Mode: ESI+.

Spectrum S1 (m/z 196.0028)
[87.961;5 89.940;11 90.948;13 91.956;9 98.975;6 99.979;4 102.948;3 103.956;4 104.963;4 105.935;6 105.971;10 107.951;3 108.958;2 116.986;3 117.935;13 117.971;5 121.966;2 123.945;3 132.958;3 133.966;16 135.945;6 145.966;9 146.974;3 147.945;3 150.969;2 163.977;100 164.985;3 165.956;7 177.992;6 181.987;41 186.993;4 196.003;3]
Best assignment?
Likely inorganic or metal-containing ion. (p = 0.65).

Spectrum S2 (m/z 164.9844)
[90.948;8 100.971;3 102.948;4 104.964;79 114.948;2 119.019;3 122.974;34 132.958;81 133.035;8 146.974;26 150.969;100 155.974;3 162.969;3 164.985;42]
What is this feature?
Likely inorganic or metal-containing ion. (p = 0.80).

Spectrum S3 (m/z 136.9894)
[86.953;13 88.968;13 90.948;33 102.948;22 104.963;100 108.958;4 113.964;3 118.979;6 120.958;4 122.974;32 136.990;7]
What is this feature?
Likely inorganic or metal-containing ion. (p = 0.80).

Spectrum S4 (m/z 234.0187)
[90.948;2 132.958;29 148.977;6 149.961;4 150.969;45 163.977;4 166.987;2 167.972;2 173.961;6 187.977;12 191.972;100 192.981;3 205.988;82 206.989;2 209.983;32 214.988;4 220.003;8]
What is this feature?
Likely inorganic or metal-containing ion. (p = 0.65).

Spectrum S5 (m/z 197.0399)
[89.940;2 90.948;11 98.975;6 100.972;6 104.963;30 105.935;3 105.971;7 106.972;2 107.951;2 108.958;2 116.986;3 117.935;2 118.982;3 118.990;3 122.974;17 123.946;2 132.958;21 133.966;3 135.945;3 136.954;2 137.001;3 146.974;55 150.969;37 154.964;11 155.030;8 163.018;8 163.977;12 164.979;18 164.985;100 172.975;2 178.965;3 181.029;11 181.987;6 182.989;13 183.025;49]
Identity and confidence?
Likely inorganic or metal-containing ion. (p = 0.65).

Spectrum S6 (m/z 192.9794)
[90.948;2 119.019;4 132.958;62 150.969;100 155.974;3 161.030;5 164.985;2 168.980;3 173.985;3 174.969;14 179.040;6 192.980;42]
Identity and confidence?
Probably not a sample metabolite as such: iron adduct ion, FeC4H9O5+. (p = 0.91).

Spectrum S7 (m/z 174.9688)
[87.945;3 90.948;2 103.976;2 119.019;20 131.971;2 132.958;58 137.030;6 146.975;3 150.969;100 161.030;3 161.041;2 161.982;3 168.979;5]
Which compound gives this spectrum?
Likely inorganic or metal-containing ion. (p = 0.80).

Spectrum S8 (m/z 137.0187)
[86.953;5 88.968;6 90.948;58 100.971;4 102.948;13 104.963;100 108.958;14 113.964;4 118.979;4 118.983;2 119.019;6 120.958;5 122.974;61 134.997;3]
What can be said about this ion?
Likely inorganic or metal-containing ion. (p = 0.80).

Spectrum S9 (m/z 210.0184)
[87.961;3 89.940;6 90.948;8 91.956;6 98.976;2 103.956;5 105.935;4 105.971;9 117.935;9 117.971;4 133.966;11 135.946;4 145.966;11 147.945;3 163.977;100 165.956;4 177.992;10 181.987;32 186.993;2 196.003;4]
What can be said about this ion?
Likely inorganic or metal-containing ion. (p = 0.80).

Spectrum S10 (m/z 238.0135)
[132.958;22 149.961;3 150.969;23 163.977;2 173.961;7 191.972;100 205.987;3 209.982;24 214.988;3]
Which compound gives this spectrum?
Likely inorganic or metal-containing ion. (p = 0.80).

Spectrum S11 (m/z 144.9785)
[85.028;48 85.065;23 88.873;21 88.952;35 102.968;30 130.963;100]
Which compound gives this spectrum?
Likely inorganic or metal-containing ion. (p = 0.65).

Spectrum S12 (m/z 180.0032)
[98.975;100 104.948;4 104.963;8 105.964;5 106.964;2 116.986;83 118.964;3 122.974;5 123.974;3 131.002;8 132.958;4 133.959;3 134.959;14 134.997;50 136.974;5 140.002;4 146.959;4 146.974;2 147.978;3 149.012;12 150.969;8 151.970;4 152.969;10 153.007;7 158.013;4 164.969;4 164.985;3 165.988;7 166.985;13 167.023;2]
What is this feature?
Likely inorganic or metal-containing ion. (p = 0.65).

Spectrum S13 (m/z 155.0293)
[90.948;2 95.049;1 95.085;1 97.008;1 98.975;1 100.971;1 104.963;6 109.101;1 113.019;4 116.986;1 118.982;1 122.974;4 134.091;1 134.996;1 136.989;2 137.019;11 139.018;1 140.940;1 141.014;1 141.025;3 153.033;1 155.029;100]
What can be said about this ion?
Neutral losses: H2O to 137.019, C2H2O to 113.019. Fragments with one fitting formula: 95.049 C6H7O+. Formula: undetermined. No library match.

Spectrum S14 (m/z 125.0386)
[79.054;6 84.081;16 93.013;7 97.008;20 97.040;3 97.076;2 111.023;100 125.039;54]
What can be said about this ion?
Probably not a sample metabolite as such: aluminium adduct ion, AlC2H10O4+. (p = 0.86).

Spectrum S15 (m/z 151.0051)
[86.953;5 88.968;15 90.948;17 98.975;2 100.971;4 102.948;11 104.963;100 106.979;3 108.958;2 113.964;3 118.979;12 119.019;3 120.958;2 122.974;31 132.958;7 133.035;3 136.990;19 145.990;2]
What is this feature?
Likely inorganic or metal-containing ion. (p = 0.80).

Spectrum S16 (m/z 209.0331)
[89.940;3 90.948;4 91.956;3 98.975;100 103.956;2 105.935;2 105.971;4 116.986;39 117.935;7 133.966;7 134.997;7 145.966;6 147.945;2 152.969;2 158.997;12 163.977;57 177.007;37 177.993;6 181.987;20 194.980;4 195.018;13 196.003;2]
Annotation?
Probably not a sample metabolite as such: calcium adduct ion, CaC5H13O6+. (p = 0.86).
